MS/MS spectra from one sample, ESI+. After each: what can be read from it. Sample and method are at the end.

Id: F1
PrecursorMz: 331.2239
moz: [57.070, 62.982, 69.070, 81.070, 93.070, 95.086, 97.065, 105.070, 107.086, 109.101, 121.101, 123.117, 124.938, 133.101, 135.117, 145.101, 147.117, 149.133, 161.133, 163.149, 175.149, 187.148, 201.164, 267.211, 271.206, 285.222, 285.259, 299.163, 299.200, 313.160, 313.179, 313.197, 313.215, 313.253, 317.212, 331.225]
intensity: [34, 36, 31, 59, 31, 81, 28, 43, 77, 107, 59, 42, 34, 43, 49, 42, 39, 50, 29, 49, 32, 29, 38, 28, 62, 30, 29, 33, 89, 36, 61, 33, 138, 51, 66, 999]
label: ["C4H9+", null, "C5H9+", "C6H9+", "C7H9+", "C7H11+", "C6H9O+", "C8H9+", "C8H11+", "C8H13+", "C9H13+", "C9H15+", null, "C10H13+ (loss of C9H19NaO3)", "C10H15+ (loss of C9H17NaO3)", "C11H13+ (loss of C8H19NaO3)", "C11H15+ (loss of C8H17NaO3)", "C11H17+ (loss of C8H15NaO3)", "C12H17+ (loss of C7H15NaO3)", "C12H19+ (loss of C7H13NaO3)", "C13H19+ (loss of C6H13NaO3)", "C14H19+ (loss of C5H13NaO3)", "C15H21+ (loss of C4H11NaO3)", null, "C19H27O+ (loss of H5NaO2)", null, null, null, null, null, null, null, "C19H30NaO2+ (loss of H2O)", null, null, "C19H32NaO3+ (precursor)"]
ID: C19H32NaO3+; most likely C19H32O3 as [M+Na]+. No structure assigned. (p = 0.76). RT 19.8 min.

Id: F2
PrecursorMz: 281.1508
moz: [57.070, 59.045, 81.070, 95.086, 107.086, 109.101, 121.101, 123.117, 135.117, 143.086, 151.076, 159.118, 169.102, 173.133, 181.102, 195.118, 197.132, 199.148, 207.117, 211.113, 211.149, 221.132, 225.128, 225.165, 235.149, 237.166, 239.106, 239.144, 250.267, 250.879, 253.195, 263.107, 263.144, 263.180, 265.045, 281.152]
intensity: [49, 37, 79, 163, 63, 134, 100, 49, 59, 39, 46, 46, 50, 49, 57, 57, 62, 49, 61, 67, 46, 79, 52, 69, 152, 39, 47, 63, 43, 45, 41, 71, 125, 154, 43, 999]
label: ["C4H9+", null, "C6H9+", "C7H11+ (loss of C10H11NaO2)", "C8H11+ (loss of C9H11NaO2)", "C8H13+ (loss of C9H9NaO2)", "C9H13+ (loss of C8H9NaO2)", "C9H15+ (loss of C8H7NaO2)", "C10H15+ (loss of C7H7NaO2)", "C11H11+ (loss of C6H11NaO2)", "C9H11O2+ (loss of C8H11Na)", "C12H15+ (loss of C5H7NaO2)", "C13H13+ (loss of C4H9NaO2)", "C13H17+ (loss of C4H5NaO2)", "C14H13+ (loss of C3H9NaO2)", "C15H15+ (loss of C2H7NaO2)", "C15H17+ (loss of C2H5NaO2)", "C15H19+ (loss of C2H3NaO2)", "C16H15+ (loss of CH7NaO2)", "C15H15O+ (loss of C2H7NaO)", "C16H19+ (loss of CH3NaO2)", "C17H17+ (loss of H5NaO2)", "C16H17O+ (loss of CH5NaO)", null, null, null, null, "C17H19O+ (loss of H3NaO)", null, null, null, null, null, null, null, "C17H22NaO2+ (precursor)"]
ID: Ion formula probably C17H22NaO2+. Another ion of the same compound would help confirm this. (p = 0.72). RT 19.9 min.

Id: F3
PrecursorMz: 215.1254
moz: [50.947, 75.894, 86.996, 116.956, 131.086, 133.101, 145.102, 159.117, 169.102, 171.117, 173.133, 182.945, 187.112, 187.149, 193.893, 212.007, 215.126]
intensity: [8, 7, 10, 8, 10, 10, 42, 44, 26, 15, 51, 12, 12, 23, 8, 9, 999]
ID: No formula scored well. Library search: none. RT 20.4 min.

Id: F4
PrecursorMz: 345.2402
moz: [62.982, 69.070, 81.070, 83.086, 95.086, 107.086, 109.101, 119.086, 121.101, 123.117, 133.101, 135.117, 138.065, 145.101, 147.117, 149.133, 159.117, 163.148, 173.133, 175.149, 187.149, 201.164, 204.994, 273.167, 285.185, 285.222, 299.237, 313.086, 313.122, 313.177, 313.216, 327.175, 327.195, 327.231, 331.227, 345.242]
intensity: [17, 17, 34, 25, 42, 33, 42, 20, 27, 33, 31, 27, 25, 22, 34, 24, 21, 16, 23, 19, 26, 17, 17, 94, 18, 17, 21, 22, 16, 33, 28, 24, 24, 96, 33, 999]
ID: Losses from the precursor: H2O to 327.231. Small ions: 163.148 C12H19+, 149.133 C11H17+, 147.117 C11H15+, 145.101 C11H13+, 135.117 C10H15+, 133.101 C10H13+, 123.117 C9H15+, 121.101 C9H13+, 119.086 C9H11+, 109.101 C8H13+, 107.086 C8H11+, 95.086 C7H11+, 83.086 C6H11+, 81.070 C6H9+, 69.070 C5H9+. No formula scored well. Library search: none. RT 20.0 min.

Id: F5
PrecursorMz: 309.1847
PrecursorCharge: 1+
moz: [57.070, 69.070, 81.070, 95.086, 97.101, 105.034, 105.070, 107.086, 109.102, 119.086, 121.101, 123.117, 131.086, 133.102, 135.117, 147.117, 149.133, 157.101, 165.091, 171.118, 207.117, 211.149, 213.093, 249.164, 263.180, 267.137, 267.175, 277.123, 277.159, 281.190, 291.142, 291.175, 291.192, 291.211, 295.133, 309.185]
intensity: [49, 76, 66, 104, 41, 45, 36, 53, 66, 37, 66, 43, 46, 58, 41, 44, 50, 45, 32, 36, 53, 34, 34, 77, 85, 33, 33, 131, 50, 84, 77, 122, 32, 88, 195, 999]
label: ["C4H9+", "C5H9+", "C6H9+", "C7H11+", "C7H13+", "C7H5O+", "C8H9+", "C8H11+", "C8H13+", "C9H11+ (loss of C12H14O2)", "C9H13+ (loss of C12H12O2)", "C9H15+ (loss of C12H10O2)", "C10H11+ (loss of C11H14O2)", "C10H13+ (loss of C11H12O2)", "C10H15+ (loss of C11H10O2)", "C11H15+ (loss of C10H10O2)", "C11H17+ (loss of C10H8O2)", "C12H13+ (loss of C9H12O2)", "C10H13O2+ (loss of C11H12)", "C13H15+ (loss of C8H10O2)", "C16H15+ (loss of C5H10O2)", "C16H19+ (loss of C5H6O2)", null, "C19H21+ (loss of C2H4O2)", "C20H23+ (loss of CH2O2)", null, "C19H23O+ (loss of C2H2O)", null, "C20H21O+ (loss of CH4O)", "C20H25O+ (loss of CO)", null, "C21H23O+ (loss of H2O)", null, null, null, "C21H25O2+ (precursor)"]
ID: Ion formula probably C21H25O2+. (p = 0.67). RT 19.9 min.

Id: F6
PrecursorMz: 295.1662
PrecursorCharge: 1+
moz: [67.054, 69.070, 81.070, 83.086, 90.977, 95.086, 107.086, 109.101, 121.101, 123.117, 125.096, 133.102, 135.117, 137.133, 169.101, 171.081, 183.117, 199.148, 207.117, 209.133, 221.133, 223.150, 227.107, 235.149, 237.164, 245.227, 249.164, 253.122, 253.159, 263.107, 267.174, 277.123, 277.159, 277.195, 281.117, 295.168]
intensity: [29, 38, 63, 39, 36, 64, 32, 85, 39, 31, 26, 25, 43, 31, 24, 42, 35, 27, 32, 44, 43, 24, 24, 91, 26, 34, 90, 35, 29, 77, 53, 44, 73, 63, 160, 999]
label: ["C5H7+", "C5H9+", "C6H9+", "C6H11+", null, "C7H11+", "C8H11+ (loss of C10H13NaO2)", "C8H13+ (loss of C10H11NaO2)", "C9H13+ (loss of C9H11NaO2)", "C9H15+ (loss of C9H9NaO2)", "C8H13O+ (loss of C10H11NaO)", "C10H13+ (loss of C8H11NaO2)", "C10H15+ (loss of C8H9NaO2)", "C10H17+ (loss of C8H7NaO2)", "C13H13+ (loss of C5H11NaO2)", "C12H11O+ (loss of C6H13NaO)", "C14H15+ (loss of C4H9NaO2)", "C15H19+ (loss of C3H5NaO2)", "C16H15+ (loss of C2H9NaO2)", "C16H17+ (loss of C2H7NaO2)", "C17H17+ (loss of CH7NaO2)", null, null, "C18H19+ (loss of H5NaO2)", "C18H21+ (loss of H3NaO2)", null, null, null, "C18H21O+ (loss of H3NaO)", null, null, null, null, null, null, "C18H24NaO2+ (precursor)"]
ID: Ion formula probably C18H24NaO2+. Another ion of the same compound would help confirm this. (p = 0.61). RT 19.6 min.

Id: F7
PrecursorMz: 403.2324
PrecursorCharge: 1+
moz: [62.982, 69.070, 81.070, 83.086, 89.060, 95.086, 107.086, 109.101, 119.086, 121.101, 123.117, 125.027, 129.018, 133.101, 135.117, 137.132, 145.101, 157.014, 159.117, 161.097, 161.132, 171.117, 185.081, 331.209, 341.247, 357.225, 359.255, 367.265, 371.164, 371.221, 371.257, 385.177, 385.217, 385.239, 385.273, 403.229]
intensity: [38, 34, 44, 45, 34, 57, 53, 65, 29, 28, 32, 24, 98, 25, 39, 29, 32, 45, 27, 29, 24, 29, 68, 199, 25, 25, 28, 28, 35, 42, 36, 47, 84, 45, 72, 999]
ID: Small ions: 171.117 C13H15+, 161.132 C12H17+, 159.117 C12H15+, 157.014 C6H5O5+, 145.101 C11H13+, 137.132 C10H17+, 135.117 C10H15+, 133.101 C10H13+, 123.117 C9H15+, 121.101 C9H13+, 119.086 C9H11+, 109.101 C8H13+, 107.086 C8H11+, 95.086 C7H11+, 89.060 C4H9O2+, 83.086 C6H11+, 81.070 C6H9+, 69.070 C5H9+. Commonly read as 89.060 (polyethylene glycol unit), though other structures fit. No formula scored well. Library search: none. RT 19.8 min.

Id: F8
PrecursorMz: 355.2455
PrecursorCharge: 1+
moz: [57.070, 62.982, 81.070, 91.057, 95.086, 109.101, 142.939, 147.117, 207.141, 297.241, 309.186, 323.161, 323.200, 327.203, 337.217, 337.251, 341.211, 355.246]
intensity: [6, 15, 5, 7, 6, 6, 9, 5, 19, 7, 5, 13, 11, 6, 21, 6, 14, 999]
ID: Small ions: 147.117 C11H15+, 109.101 C8H13+, 95.086 C7H11+, 81.070 C6H9+, 57.070 C4H9+. No formula scored well. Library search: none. RT 20.4 min.

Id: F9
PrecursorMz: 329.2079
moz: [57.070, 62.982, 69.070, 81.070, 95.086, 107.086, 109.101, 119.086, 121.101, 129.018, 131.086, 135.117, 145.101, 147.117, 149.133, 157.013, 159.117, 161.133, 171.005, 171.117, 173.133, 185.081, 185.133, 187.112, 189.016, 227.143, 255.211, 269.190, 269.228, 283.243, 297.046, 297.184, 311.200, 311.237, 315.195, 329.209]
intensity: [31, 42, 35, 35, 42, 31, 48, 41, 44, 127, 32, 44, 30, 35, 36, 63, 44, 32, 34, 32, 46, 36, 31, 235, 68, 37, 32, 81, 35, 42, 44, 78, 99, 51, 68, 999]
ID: Small ions: 173.133 C13H17+, 161.133 C12H17+, 159.117 C12H15+, 157.013 C6H5O5+, 149.133 C11H17+, 147.117 C11H15+, 145.101 C11H13+, 135.117 C10H15+, 131.086 C10H11+, 129.018 C5H5O4+, 121.101 C9H13+, 119.086 C9H11+, 109.101 C8H13+, 107.086 C8H11+, 95.086 C7H11+, 81.070 C6H9+, 69.070 C5H9+, 57.070 C4H9+. No formula scored well. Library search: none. RT 20.0 min.

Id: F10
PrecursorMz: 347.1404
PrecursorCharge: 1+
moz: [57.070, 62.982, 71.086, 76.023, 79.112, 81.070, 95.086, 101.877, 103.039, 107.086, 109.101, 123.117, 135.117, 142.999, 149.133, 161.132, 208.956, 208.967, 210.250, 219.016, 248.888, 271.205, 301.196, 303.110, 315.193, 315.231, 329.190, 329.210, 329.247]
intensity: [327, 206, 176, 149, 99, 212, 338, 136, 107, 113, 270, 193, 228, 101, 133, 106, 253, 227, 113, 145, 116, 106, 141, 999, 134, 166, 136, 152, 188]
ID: The ion is C21H24KO2+. Another ion of the same compound would help confirm this. RT 20.2 min.

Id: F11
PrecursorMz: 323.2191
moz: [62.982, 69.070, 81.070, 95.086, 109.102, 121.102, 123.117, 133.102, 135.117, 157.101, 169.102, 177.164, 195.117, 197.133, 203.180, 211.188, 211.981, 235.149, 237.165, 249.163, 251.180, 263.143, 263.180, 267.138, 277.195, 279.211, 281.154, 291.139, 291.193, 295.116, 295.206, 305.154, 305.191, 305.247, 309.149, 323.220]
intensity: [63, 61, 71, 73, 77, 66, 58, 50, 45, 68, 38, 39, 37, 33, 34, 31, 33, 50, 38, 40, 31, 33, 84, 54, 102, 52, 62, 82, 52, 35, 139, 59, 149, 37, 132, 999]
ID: Losses from the precursor: CH4O to 291.193. Small ions: 123.117 C9H15+, 121.102 C9H13+, 109.102 C8H13+, 95.086 C7H11+, 81.070 C6H9+, 69.070 C5H9+. No formula scored well. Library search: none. RT 20.1 min.

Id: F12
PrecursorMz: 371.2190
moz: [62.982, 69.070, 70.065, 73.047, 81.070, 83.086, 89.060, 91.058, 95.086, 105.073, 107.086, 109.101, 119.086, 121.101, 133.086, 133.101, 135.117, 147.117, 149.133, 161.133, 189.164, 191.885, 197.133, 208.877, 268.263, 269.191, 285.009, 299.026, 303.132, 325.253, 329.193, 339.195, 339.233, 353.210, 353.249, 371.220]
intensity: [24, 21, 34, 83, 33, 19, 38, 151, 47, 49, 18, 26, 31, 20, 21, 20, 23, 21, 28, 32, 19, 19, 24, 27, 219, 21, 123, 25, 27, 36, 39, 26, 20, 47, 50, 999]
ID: Losses from the precursor: H2O to 353.210. Small ions: 161.133 C12H17+, 149.133 C11H17+, 147.117 C11H15+, 135.117 C10H15+, 133.101 C10H13+, 133.086 C6H13O3+, 121.101 C9H13+, 119.086 C9H11+, 109.101 C8H13+, 107.086 C8H11+, 95.086 C7H11+, 89.060 C4H9O2+, 83.086 C6H11+, 81.070 C6H9+, 70.065 C4H8N+, 69.070 C5H9+. Commonly read as 89.060 (polyethylene glycol unit), 70.065 (proline immonium), though other structures fit. No formula scored well. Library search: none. RT 20.2 min.

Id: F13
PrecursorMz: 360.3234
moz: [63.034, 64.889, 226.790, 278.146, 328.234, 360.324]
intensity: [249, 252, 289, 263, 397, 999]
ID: The ion is C22H43NNaO+. Another ion of the same compound would help confirm this. RT 20.2 min.

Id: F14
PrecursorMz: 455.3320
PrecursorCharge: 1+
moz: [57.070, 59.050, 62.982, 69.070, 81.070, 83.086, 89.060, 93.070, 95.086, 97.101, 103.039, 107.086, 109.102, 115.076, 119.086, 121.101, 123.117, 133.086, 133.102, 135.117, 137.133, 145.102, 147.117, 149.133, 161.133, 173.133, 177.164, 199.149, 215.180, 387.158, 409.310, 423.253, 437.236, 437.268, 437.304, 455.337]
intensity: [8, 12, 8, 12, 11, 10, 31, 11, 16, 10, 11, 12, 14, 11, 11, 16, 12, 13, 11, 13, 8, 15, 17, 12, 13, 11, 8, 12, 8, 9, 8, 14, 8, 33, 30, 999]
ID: Small ions: 173.133 C13H17+, 161.133 C12H17+, 149.133 C11H17+, 147.117 C11H15+, 145.102 C11H13+, 135.117 C10H15+, 133.102 C10H13+, 133.086 C6H13O3+, 123.117 C9H15+, 121.101 C9H13+, 119.086 C9H11+, 115.076 C6H11O2+, 109.102 C8H13+, 107.086 C8H11+, 103.039 C4H7O3+, 97.101 C7H13+, 95.086 C7H11+, 93.070 C7H9+, 89.060 C4H9O2+, 83.086 C6H11+, 81.070 C6H9+, 69.070 C5H9+, 59.050 C3H7O+, 57.070 C4H9+. Commonly read as 133.086 (polyethylene glycol unit), 89.060 (polyethylene glycol unit), though other structures fit. No formula scored well. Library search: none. RT 19.8 min.

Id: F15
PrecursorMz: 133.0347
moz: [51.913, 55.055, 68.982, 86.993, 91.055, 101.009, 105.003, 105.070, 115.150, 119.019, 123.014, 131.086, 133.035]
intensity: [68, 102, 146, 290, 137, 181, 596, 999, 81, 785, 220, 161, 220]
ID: Likely magnesium adduct ion: MgC3H9O4+. (p = 0.83). RT 20.4 min.

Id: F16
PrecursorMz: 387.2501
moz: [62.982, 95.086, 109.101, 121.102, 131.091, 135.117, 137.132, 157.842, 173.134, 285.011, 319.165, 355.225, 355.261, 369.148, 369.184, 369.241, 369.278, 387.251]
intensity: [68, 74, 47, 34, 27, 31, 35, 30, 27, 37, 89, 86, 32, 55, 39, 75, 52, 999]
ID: C22H36NaO4+; most likely C22H36O4 as [M+Na]+. No structure assigned. RT 20.4 min.

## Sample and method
MS platform: Q Exactive HF
Method: LC-HRMS Q Exactive HF, positive mode
Setting: river, Luxembourg monitoring
Material: river surface water
Extract: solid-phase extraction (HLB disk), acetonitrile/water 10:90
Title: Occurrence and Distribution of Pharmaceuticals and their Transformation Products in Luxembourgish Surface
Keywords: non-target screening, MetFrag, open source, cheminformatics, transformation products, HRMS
